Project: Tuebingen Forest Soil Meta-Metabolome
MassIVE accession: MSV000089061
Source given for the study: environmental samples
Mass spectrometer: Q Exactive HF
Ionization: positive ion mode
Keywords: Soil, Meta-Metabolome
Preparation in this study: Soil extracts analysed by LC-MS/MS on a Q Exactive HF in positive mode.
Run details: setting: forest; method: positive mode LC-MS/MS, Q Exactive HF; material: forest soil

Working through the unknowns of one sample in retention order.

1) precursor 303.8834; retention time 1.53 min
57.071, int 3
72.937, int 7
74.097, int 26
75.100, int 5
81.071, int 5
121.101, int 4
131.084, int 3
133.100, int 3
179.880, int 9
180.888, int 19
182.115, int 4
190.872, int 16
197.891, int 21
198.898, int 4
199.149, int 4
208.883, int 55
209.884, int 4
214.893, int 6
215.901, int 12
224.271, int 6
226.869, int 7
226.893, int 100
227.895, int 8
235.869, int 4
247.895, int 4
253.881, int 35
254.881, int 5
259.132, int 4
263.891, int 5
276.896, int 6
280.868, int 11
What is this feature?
Reads as inorganic or metal-containing ion. (p = 0.80)

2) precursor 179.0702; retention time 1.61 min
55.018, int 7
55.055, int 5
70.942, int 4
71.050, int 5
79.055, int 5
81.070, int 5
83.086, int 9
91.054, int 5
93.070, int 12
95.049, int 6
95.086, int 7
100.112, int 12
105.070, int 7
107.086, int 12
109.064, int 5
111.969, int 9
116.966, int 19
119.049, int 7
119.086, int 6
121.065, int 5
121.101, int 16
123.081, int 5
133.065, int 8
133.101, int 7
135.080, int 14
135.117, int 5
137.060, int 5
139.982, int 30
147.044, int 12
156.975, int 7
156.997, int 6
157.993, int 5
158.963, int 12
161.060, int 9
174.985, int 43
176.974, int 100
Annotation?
Likely formula C10H10O3 ([M+H]+, ion C10H11O3+). Much of the strong signal is not assigned to this ion.

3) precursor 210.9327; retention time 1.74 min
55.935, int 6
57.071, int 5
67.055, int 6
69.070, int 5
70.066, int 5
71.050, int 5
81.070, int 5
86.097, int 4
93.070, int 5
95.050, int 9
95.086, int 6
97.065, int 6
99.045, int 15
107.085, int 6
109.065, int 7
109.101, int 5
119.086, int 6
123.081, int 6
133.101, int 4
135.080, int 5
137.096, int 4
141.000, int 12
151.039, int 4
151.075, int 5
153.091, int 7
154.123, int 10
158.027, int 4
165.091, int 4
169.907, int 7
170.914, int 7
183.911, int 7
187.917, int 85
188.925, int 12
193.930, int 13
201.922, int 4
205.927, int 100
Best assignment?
Probably not a sample metabolite as such: iron adduct ion, FeC3H6NO4Cl+. (p = 0.75)

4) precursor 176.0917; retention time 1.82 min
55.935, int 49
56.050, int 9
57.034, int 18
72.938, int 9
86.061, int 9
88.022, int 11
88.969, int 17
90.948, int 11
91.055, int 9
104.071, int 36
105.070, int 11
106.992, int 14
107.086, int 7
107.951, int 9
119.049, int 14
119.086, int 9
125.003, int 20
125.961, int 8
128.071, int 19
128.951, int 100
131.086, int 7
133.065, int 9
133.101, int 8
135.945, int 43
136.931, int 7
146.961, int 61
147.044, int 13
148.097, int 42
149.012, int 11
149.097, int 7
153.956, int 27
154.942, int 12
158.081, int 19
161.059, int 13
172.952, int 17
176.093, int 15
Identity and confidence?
Ion formula probably C7H14NO4+. Much of the strong signal is not assigned to this ion.

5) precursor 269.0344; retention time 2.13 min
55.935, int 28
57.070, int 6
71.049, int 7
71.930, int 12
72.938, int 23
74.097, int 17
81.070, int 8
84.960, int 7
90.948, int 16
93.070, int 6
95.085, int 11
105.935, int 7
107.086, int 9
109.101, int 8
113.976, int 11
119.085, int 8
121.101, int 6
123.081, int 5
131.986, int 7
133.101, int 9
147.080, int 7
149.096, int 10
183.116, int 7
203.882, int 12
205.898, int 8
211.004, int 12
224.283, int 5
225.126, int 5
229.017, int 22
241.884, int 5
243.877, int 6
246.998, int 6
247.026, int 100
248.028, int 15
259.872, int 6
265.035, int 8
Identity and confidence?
Probably not a sample metabolite as such: iron adduct ion, FeC10H15NO4+. (p = 0.87)

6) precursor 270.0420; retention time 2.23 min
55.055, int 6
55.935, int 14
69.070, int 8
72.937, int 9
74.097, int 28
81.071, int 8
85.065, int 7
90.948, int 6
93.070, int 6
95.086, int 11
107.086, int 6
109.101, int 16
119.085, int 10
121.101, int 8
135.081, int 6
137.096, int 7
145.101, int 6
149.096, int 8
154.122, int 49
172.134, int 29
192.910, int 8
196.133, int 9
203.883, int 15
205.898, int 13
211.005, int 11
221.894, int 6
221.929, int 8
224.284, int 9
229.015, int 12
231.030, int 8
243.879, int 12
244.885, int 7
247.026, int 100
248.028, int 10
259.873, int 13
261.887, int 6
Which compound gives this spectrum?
Small ions: 135.081 C9H11O+, 107.086 C8H11+, 95.086 C7H11+, 93.070 C7H9+, 85.065 C5H9O+, 69.070 C5H9+, 55.055 C4H7+.

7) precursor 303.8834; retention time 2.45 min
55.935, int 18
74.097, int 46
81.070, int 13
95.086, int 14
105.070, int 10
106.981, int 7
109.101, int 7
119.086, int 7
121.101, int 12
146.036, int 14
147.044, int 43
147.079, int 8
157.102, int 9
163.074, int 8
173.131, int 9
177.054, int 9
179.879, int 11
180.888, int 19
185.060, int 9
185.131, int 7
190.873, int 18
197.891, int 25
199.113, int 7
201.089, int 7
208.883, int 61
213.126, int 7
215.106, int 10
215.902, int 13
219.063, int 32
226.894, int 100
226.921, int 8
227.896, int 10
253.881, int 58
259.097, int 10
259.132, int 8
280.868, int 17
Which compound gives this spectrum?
Small ions: 95.086 C7H11+, 81.070 C6H9+, 74.097 C4H12N+.

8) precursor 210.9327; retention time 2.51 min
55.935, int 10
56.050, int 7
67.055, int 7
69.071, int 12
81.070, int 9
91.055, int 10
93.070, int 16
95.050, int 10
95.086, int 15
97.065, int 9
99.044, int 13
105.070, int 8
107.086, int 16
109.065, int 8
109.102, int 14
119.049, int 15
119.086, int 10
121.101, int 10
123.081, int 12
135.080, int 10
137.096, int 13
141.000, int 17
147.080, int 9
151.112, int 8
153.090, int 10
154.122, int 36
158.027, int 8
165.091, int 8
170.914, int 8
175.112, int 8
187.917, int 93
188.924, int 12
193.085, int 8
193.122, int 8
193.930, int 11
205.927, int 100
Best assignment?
No annotation.

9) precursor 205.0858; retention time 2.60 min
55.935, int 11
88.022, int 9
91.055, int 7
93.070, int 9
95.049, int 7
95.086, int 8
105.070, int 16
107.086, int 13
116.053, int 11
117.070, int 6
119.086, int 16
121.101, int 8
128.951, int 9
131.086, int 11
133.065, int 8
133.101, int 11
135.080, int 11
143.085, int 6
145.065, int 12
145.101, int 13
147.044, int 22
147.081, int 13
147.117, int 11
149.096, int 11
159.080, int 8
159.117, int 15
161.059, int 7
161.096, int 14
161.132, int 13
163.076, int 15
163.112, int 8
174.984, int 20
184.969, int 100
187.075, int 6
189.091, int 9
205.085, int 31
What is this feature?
Ion formula C12H13O3+; adduct and structure open.

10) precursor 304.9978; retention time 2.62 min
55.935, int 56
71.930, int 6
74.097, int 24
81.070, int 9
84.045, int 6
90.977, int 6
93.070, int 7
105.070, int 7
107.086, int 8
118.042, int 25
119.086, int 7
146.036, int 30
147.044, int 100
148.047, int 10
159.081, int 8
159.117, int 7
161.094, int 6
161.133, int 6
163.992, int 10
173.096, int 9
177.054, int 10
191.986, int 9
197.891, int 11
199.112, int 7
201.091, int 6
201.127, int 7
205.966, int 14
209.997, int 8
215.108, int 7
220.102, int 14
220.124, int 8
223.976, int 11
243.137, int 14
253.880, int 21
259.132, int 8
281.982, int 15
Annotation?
Small ions: 93.070 C7H9+, 84.045 C4H6NO+, 81.070 C6H9+.

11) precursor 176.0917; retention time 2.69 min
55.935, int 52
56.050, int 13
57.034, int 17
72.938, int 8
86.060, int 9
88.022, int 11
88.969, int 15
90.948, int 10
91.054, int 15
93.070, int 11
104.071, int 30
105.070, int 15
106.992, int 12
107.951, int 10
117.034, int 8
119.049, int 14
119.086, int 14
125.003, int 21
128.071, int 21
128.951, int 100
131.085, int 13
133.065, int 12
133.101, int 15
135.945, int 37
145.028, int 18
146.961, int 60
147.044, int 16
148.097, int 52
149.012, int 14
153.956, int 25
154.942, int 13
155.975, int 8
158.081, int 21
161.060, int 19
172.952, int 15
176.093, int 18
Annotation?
Ion formula probably C7H14NO4+. Much of the strong signal is not assigned to this ion.

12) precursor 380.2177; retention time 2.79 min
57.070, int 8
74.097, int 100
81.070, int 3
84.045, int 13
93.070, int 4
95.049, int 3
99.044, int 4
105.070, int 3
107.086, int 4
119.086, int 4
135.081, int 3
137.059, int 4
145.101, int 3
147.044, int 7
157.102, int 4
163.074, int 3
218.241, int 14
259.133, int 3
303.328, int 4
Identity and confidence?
Candidate ion formulas, none certain: C19H30N3O5+ 0.60. The first would be C19H29N3O5 as [M+H]+. If C19H30N3O5+: fragments: 147.044 C9H7O2+, 137.059 C8H9O2+, 119.086 C9H11+, 84.045 C4H6NO+, 74.097 C4H12N+, 57.070 C4H9+.

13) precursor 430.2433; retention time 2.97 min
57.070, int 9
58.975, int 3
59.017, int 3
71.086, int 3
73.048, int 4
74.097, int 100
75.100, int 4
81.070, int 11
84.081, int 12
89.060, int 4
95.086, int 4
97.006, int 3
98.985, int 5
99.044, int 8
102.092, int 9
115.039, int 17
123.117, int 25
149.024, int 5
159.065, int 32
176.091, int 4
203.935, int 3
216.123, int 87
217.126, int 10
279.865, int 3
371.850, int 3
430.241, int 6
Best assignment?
Tentatively COC(=O)CCC(=O)OCCN1C(C)(C)CC(OC(=O)CCC(=O)OC)CC1(C)C or a related isomer (C21H35NO8, [M+H]+). (p = 0.51).
Ranked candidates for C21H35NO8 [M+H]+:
  30% COC(=O)CCC(=O)OCCN1C(C)(C)CC(OC(=O)CCC(=O)OC)CC1(C)C
  9% CC1(C)CC(OC(=O)CCCC(=O)O)CC(C)(C)N1CCOC(=O)CCCC(=O)O (in silico)
  61% not listed
Peak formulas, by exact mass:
  430.241 C21H36NO8+ precursor
  216.123 C10H18NO4+
  159.065 C7H11O4+
  149.024 C8H5O3+
  123.117 C9H15+
  115.039 C5H7O3+
  102.092 C5H12NO+
  99.044 C5H7O2+
  95.086 C7H11+
  89.060 C4H9O2+
  84.081 C5H10N+
  81.070 C6H9+
  74.097 C4H12N+
  57.070 C4H9+

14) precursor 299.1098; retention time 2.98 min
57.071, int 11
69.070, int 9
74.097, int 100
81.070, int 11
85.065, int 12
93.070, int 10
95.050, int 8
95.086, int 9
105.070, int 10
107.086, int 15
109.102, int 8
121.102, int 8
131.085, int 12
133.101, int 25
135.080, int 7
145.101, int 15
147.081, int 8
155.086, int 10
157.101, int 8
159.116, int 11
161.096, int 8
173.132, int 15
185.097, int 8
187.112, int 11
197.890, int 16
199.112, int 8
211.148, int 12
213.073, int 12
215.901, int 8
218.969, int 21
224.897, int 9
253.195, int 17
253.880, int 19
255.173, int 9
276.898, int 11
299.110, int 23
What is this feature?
Ion formula C12H20NaO7+; adduct and structure open. This scan alone may not settle the call. Much of the strong signal is not assigned to this ion.

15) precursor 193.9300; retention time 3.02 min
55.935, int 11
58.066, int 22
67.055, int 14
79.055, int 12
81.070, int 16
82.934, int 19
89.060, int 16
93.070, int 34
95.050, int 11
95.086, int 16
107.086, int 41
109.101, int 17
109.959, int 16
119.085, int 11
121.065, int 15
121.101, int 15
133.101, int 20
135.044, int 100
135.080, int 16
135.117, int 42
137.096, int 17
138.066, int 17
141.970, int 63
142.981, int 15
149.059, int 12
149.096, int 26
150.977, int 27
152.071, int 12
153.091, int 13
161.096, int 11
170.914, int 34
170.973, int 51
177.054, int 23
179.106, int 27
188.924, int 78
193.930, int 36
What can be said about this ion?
Not annotated.

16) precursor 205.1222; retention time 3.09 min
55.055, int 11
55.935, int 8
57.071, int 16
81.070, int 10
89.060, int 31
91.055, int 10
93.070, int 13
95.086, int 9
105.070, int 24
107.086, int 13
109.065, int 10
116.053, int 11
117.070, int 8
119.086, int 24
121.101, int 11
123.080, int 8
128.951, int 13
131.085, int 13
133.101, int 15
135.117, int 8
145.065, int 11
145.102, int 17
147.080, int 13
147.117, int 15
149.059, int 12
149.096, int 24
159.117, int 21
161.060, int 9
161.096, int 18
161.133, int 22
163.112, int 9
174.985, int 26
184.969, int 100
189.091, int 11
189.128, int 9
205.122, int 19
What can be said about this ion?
Ion formula C13H17O2+; adduct and structure open. (p = 0.98).
Peak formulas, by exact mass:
  205.122 C13H17O2+ precursor
  189.091 C12H13O2+ loss of CH4
  163.112 C11H15O+ loss of C2H2O
  161.133 C12H17+ loss of CO2
  161.096 C11H13O+ loss of C2H4O
  161.060 C10H9O2+ loss of C3H8
  149.059 C9H9O2+ loss of C4H8
  145.065 C10H9O+ loss of C3H8O
  135.117 C10H15+ loss of C3H2O2
  123.080 C8H11O+ loss of C5H6O
  119.086 C9H11+ loss of C4H6O2
  117.070 C9H9+ loss of C4H8O2
  109.065 C7H9O+ loss of C6H8O
  107.086 C8H11+ loss of C5H6O2
  105.070 C8H9+
  95.086 C7H11+
  93.070 C7H9+
  91.055 C7H7+
  81.070 C6H9+
  57.071 C4H9+
  55.055 C4H7+
